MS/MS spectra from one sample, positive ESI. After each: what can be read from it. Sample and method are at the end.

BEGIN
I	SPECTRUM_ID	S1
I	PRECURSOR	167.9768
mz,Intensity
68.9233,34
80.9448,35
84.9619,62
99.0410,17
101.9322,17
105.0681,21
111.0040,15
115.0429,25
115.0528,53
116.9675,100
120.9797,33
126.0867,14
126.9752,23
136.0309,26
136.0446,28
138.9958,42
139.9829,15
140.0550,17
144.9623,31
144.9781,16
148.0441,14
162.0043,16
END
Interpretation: Losses from the precursor: CO to 139.9829. tR 5.5 min.

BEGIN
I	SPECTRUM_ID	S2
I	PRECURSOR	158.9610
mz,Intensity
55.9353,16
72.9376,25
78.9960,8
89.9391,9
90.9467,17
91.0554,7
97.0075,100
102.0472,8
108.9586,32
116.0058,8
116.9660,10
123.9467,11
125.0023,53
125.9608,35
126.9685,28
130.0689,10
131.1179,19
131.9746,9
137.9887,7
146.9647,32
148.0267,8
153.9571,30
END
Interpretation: Likely inorganic or metal-containing ion. Confidence 0.80. tR 5.6 min.

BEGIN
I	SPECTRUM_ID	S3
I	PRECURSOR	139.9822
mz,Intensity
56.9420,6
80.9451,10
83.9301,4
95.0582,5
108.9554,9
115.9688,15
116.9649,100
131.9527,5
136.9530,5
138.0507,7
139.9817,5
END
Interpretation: Likely inorganic or metal-containing ion. Confidence 0.65. tR 5.6 min.

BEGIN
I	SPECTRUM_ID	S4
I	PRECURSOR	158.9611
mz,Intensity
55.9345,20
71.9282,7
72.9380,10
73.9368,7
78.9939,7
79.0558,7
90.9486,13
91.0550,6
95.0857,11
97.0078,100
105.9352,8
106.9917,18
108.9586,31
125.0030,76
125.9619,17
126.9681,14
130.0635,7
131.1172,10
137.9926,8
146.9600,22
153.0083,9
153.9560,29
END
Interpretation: Likely inorganic or metal-containing ion. Confidence 0.80. tR 5.6 min.

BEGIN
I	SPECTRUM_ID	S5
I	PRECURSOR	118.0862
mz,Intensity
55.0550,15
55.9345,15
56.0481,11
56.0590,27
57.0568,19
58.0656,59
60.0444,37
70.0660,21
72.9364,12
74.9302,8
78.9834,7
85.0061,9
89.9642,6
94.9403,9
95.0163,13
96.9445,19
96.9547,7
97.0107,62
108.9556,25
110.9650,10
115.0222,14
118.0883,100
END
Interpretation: Losses from the precursor: C2H4O2 to 58.0656. By mass alone: 70.0660 C4H8N+, 60.0444 C2H6NO+, 58.0656 C3H8N+, 55.0550 C4H7+. tR 5.6 min.

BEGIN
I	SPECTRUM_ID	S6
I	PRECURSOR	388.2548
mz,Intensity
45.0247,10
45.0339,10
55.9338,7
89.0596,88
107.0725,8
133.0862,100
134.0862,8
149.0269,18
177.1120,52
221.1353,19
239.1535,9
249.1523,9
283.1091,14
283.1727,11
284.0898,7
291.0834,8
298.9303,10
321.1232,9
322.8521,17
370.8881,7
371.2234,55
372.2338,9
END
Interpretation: [M+NH4]+ of C16H34O9, probably Octaethylene glycol, OCCOCCOCCOCCOCCOCCOCCOCCO. A better scan would help confirm this. Confidence 0.78. tR 5.6 min.
Annotated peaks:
  m/z 177.1120 C8H17O4+ (*CCOCCOCCOCCO)
  m/z 133.0862 C6H13O3+ (*CCOCCOCCO)
  m/z 89.0596 C4H9O2+ (*CCOCCO)
  m/z 45.0339 C2H5O+
Structure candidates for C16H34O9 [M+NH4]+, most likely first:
  Octaethylene glycol, OCCOCCOCCOCCOCCOCCOCCOCCO (0.78)
  other (0.22)

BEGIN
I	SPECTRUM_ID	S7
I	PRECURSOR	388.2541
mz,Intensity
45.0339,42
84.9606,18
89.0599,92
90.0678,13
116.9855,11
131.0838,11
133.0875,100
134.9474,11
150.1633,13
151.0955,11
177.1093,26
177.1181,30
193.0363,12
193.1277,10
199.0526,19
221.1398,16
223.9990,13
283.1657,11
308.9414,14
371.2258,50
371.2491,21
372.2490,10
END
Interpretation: Tentative composition C16H38NO9+. tR 5.6 min.

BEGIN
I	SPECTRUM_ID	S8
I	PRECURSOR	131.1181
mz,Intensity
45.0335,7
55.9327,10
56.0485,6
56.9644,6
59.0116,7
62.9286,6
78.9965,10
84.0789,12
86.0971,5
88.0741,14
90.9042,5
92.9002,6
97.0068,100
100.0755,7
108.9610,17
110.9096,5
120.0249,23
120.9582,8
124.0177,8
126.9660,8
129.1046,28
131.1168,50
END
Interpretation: Tentative composition C6H15N2O+. Much of the strong signal is not assigned to this ion. tR 5.7 min.

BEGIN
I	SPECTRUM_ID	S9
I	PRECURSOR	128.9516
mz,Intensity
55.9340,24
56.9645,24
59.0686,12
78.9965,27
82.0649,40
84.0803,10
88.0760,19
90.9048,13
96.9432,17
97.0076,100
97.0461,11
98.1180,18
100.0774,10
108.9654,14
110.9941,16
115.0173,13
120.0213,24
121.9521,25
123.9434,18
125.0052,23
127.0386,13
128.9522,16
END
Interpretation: Unassigned. tR 5.7 min.

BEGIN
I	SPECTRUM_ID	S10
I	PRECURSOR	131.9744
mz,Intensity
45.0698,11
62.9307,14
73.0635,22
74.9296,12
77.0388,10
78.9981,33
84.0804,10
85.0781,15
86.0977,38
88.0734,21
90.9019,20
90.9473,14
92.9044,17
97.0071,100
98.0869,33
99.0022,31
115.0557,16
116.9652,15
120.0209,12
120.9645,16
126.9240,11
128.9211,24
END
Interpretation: Unknown. tR 5.7 min.

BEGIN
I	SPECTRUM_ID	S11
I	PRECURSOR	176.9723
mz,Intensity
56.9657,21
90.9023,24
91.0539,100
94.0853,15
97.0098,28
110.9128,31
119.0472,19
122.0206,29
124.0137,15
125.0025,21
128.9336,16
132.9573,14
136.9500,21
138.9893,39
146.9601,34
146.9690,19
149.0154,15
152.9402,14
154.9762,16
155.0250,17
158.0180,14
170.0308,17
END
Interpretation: No annotation. tR 5.7 min.

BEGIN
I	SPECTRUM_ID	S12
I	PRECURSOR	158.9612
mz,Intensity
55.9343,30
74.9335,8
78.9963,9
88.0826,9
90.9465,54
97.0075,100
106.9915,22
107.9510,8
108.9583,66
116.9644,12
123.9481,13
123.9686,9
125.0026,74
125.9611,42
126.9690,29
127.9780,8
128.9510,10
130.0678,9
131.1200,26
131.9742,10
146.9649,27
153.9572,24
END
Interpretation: Likely inorganic or metal-containing ion. Confidence 0.80. tR 5.8 min.

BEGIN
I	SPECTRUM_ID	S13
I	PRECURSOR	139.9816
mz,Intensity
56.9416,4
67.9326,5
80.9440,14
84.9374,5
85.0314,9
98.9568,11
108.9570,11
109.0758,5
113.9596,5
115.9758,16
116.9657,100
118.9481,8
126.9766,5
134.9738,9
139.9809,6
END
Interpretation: Likely inorganic or metal-containing ion. Confidence 0.65. tR 5.8 min.

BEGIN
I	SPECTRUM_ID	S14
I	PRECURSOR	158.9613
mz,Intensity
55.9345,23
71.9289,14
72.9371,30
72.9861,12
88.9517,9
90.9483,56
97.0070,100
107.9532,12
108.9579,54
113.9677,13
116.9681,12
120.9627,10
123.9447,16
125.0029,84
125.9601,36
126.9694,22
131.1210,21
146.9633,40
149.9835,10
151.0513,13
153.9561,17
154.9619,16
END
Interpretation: Likely inorganic or metal-containing ion. Confidence 0.80. tR 5.8 min.

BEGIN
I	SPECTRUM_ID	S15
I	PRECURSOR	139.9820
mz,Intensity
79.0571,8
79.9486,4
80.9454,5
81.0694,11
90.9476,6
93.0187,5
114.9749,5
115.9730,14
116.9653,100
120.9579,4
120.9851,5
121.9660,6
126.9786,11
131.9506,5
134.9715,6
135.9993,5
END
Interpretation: Likely inorganic or metal-containing ion. Confidence 0.65. tR 5.8 min.

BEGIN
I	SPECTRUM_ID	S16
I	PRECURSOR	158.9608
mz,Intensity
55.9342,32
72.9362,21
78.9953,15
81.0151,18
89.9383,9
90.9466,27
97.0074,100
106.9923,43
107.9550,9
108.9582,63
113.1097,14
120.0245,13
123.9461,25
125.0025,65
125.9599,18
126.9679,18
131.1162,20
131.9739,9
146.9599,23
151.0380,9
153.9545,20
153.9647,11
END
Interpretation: Likely inorganic or metal-containing ion. Confidence 0.80. tR 5.8 min.

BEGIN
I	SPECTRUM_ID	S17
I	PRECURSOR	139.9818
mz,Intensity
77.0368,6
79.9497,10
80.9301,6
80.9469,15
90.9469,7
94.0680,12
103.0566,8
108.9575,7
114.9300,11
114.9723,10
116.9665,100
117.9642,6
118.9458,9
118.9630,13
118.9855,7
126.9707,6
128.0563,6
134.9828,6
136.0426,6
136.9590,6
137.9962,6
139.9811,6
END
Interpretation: Likely inorganic or metal-containing ion. Confidence 0.65. tR 5.8 min.

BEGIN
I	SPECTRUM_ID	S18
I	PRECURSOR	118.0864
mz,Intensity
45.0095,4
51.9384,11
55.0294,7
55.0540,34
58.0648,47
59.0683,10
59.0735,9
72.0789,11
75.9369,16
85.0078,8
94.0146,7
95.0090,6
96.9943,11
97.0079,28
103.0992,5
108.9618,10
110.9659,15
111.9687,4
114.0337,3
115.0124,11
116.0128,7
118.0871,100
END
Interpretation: Composition C5H12NO2+; not identified further. tR 5.8 min.

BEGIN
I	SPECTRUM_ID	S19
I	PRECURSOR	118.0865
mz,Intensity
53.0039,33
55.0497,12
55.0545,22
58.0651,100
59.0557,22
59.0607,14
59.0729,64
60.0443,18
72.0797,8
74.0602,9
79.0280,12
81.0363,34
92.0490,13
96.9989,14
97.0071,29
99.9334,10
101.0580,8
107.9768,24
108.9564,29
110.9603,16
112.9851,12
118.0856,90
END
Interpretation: Tentative composition C5H12NO2+. tR 5.8 min.

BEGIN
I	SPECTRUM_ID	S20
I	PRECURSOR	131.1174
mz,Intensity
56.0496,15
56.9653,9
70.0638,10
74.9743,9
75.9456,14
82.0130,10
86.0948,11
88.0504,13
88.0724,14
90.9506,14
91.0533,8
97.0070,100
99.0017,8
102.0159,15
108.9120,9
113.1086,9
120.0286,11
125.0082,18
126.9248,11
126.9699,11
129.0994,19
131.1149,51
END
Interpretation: By mass alone: 56.0496 C3H6N+. tR 5.8 min.

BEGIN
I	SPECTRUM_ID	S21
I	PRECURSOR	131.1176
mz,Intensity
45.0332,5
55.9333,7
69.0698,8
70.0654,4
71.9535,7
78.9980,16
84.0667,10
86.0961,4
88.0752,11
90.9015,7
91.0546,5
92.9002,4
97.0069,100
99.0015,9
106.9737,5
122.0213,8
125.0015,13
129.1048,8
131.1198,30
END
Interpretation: Tentative composition C6H15N2O+. Much of the strong signal is not assigned to this ion. tR 5.8 min.

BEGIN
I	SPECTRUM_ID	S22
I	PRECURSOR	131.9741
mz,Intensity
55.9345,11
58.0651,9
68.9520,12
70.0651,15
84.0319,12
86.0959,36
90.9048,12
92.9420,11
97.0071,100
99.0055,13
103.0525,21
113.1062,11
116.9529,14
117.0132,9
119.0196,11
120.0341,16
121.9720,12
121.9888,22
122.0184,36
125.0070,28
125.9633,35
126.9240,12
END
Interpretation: Unassigned. tR 5.9 min.

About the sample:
Organism: Dictyotales
Mass spectrometer: UHPLC-ESI-MS qTof
Preparation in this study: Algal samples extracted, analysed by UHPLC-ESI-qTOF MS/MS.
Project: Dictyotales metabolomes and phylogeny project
